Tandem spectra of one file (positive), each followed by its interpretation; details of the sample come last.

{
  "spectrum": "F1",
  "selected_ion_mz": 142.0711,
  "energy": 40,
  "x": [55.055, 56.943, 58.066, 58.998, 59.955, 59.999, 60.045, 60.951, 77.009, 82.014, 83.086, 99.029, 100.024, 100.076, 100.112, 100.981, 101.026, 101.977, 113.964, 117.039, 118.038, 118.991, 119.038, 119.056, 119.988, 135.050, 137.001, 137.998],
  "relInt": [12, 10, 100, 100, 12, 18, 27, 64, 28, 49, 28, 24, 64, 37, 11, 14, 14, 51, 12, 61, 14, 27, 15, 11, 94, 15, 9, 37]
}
Neutral losses: C3H6 to 100.024. Low-mass fragments fit 55.055 C4H7+. Eluted at 357 s.

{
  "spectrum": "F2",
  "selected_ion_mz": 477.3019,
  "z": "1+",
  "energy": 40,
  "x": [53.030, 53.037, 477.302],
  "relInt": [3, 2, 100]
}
Composition C22H46NaO9+; not identified further. This ion alone may not settle the call. Eluted at 357 s.

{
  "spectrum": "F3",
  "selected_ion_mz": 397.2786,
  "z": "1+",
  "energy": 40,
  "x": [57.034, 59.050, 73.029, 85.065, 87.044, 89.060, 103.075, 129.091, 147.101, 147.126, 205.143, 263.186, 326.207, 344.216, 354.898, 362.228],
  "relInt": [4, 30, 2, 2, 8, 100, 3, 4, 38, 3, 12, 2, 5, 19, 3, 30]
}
Best ion formula, uncertain: C19H41O8+. Eluted at 357 s.
Peak formulas, by exact mass: 57.034 C3H5O+; 59.050 C3H7O+; 87.044 C4H7O2+; 89.060 C4H9O2+; 147.101 C7H15O3+; 205.143 C10H21O4+
Structure candidates for C19H40O8 [M+H]+, most likely first: COCC(O)COC(C)COC(C)COC(C)COC(C)COC(C)CO (0.11); CC(CO)OCC(C)OCC(C)OCC(C)OCC(C)OCCOCCO (in silico) (0.06); other (0.83)

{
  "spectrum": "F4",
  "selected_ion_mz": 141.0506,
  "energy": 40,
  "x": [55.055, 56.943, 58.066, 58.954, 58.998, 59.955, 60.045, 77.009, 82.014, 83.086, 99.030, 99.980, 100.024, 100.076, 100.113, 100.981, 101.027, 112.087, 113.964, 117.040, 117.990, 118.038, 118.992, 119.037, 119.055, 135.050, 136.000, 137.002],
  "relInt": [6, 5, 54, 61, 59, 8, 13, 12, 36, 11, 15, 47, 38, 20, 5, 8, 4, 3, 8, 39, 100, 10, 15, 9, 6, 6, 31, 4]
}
Reads as magnesium adduct ion (MgC4H9N2O2+). The spectrum may be mixed. Eluted at 357 s.

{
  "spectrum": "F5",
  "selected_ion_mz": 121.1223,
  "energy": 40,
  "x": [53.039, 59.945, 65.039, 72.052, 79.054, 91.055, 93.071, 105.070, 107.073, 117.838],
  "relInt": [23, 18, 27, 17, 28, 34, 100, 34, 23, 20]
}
Not annotated. Eluted at 357 s.

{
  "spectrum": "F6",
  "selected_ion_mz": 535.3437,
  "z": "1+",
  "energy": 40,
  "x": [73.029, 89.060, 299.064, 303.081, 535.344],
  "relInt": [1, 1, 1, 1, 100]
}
Composition C25H52NaO10+; not identified further. This ion alone may not settle the call. Eluted at 357 s.

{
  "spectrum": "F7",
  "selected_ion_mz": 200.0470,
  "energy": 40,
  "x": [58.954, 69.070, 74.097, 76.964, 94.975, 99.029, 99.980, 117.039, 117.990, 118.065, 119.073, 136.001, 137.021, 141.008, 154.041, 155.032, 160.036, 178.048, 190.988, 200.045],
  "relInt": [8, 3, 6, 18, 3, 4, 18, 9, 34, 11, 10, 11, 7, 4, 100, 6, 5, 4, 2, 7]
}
Tentatively Fenclonine, NC(Cc1ccc(Cl)cc1)C(=O)O (C9H10ClNO2, [M+H]+). Eluted at 358 s.
Peak formulas, by exact mass: 118.065 C8H8N+ (loss of CH3ClO2); 119.073 C8H9N+•; 154.041 C8H9ClN+ (loss of CH2O2)
Structure candidates for C9H10ClNO2 [M+H]+, most likely first: Fenclonine, NC(Cc1ccc(Cl)cc1)C(=O)O (0.53); 2-Chloro-phenylalanine, NC(Cc1ccccc1Cl)C(=O)O (0.07); 3-chloro-phenylalanine, NC(Cc1cccc(Cl)c1)C(=O)O (0.05); other (0.35)

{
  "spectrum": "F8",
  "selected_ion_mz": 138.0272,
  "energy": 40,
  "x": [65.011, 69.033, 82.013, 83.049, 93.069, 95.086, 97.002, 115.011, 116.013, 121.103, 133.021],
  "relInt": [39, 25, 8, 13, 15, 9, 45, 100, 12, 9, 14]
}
Reads as magnesium adduct ion (MgC4H6N2O2+). Eluted at 358 s.

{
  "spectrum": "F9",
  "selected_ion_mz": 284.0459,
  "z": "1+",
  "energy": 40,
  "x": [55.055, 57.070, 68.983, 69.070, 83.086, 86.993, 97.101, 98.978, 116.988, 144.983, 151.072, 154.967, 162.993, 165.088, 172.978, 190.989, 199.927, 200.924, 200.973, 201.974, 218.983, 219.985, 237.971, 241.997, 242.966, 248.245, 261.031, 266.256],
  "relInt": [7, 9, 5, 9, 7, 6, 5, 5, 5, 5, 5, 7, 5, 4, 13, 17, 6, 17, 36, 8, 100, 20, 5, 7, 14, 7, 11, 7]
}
Likely inorganic or metal-containing ion. Eluted at 358 s.

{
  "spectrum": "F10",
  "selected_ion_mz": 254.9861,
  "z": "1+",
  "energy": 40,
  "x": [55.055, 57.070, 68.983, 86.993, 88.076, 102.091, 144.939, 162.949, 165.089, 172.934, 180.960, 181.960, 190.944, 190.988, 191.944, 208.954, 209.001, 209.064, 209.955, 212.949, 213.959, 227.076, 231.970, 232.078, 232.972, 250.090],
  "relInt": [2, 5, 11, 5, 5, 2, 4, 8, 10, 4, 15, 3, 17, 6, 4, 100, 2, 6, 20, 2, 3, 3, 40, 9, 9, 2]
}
Likely inorganic or metal-containing ion. Eluted at 358 s.

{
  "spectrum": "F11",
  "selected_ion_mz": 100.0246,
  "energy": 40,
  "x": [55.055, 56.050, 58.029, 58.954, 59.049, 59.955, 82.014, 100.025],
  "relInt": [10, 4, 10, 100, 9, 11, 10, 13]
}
Neutral losses: H2O to 82.014. Eluted at 358 s.

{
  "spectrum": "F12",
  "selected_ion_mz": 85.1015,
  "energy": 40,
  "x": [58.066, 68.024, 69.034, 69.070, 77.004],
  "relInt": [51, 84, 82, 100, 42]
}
Best ion formula, uncertain: C6H13+. The spectrum may be mixed. Eluted at 358 s.

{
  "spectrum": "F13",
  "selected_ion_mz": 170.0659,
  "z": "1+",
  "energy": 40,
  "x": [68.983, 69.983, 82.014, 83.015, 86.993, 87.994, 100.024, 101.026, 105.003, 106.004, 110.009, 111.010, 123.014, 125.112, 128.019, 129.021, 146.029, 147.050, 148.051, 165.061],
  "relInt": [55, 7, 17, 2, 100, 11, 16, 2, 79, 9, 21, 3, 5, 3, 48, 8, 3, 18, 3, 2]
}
Reads as magnesium adduct ion (MgC6H12NO3+). Eluted at 358 s.

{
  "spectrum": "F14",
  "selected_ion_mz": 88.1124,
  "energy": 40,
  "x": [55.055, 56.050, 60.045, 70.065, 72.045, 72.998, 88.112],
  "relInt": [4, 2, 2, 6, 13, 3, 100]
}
Unassigned. Eluted at 358 s.

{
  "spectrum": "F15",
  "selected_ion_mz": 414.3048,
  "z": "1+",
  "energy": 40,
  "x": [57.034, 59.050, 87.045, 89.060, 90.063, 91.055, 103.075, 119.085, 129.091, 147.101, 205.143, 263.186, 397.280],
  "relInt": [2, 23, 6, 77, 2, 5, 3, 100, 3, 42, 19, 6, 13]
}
Ion C19H44NO8+, likely [M+NH4]+ of C19H40O8; structure open. Eluted at 358 s.
Peak formulas, by exact mass: 59.050 C3H7O+; 87.045 C4H7O2+; 89.060 C4H9O2+; 91.055 C7H7+; 119.085 C9H11+; 147.101 C7H15O3+; 205.143 C10H21O4+; 397.280 C19H41O8+ (loss of NH3)

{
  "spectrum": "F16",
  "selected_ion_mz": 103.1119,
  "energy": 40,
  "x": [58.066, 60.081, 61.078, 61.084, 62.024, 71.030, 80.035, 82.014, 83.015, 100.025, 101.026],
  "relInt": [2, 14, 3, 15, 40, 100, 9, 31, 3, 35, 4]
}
Best ion formula, uncertain: C6H15O+. This ion alone may not settle the call. Some main peaks are unassigned, so the spectrum may be mixed. The spectrum may be mixed. Eluted at 358 s.

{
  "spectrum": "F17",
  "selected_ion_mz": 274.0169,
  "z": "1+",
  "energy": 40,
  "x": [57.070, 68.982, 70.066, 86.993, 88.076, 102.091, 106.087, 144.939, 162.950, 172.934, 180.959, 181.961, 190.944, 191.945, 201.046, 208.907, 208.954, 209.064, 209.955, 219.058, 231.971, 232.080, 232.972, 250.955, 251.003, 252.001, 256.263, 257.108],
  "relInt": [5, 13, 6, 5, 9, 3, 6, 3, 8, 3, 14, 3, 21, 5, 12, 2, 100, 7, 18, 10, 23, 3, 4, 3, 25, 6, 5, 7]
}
Likely inorganic or metal-containing ion. Eluted at 358 s.

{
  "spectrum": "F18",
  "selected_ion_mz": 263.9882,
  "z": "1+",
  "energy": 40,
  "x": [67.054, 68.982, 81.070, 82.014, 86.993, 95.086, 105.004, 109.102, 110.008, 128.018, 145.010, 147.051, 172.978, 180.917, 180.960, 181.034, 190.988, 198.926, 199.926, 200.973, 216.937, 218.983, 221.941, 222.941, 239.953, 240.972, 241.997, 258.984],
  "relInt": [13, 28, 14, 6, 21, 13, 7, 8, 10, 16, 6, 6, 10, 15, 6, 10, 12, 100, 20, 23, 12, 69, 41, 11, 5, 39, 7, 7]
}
Likely inorganic or metal-containing ion. Eluted at 358 s.

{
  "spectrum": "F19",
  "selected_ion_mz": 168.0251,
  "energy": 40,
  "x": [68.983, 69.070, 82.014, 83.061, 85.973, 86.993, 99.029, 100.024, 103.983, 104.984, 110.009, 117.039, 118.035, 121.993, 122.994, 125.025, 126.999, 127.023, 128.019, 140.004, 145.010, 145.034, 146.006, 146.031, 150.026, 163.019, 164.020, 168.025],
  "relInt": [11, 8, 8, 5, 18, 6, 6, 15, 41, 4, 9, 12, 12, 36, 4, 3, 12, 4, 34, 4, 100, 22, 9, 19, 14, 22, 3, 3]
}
Reads as magnesium adduct ion (MgC4H6N3O3+). Eluted at 359 s.

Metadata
Organism or sample type: Homo sapiens
Instrument: Thermo Orbitrap Exploris 120
This injection: method: positive ion mode, C18; material: whole blood; chromatography: Reversed phase; ACQUITY UPLC BEH C18 (100 x 2.1mm,1.7um)
Data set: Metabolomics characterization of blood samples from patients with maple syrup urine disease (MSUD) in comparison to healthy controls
